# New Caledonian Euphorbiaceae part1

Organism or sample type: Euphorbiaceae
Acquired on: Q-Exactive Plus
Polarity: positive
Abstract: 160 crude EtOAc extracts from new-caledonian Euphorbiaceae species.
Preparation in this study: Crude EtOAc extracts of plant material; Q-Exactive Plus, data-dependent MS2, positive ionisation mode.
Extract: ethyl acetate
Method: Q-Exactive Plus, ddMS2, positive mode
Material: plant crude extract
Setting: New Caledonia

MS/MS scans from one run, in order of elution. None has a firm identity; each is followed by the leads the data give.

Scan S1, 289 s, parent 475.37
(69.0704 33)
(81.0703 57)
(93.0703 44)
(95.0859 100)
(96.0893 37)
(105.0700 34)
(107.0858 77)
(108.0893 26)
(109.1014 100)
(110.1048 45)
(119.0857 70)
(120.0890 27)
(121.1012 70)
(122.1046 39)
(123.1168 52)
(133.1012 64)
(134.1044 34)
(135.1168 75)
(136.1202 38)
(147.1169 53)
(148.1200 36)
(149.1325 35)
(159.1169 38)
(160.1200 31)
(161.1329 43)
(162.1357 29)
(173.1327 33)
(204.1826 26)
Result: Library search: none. Formula: undetermined. Fragments with one fitting formula: 173.1327 C13H17+, 161.1329 C12H17+, 159.1169 C12H15+, 149.1325 C11H17+, 147.1169 C11H15+, 123.1168 C9H15+, 119.0857 C9H11+, 109.1014 C8H13+, 107.0858 C8H11+, 105.0700 C8H9+, 95.0859 C7H11+, 93.0703 C7H9+, 81.0703 C6H9+, 69.0704 C5H9+.

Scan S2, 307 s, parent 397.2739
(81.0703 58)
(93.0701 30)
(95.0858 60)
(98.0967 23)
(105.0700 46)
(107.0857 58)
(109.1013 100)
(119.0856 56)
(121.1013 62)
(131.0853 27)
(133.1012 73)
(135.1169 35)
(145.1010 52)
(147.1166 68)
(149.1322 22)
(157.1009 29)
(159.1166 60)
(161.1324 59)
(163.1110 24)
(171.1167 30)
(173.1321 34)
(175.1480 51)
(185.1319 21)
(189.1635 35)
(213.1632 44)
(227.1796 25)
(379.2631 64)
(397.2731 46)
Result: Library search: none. Formula: undetermined. Fragments with one fitting formula: 173.1321 C13H17+, 171.1167 C13H15+, 161.1324 C12H17+, 159.1166 C12H15+, 157.1009 C12H13+, 149.1322 C11H17+, 147.1166 C11H15+, 145.1010 C11H13+, 131.0853 C10H11+, 119.0856 C9H11+, 109.1013 C8H13+, 107.0857 C8H11+, 105.0700 C8H9+, 98.0967 C6H12N+, 95.0858 C7H11+, 93.0701 C7H9+, 81.0703 C6H9+.

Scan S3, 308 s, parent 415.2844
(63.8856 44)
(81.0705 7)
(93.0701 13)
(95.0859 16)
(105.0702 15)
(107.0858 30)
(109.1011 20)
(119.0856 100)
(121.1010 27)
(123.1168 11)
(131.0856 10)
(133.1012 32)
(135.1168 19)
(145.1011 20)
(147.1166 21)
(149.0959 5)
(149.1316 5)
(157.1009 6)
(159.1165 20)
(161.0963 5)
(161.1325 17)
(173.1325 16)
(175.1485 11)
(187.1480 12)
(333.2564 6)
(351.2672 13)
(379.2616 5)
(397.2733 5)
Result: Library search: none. Formula: undetermined. Fragments with one fitting formula: 173.1325 C13H17+, 161.1325 C12H17+, 159.1165 C12H15+, 157.1009 C12H13+, 149.0959 C10H13O+, 147.1166 C11H15+, 145.1011 C11H13+, 131.0856 C10H11+, 123.1168 C9H15+, 119.0856 C9H11+, 109.1011 C8H13+, 107.0858 C8H11+, 105.0702 C8H9+, 95.0859 C7H11+, 93.0701 C7H9+, 81.0705 C6H9+.
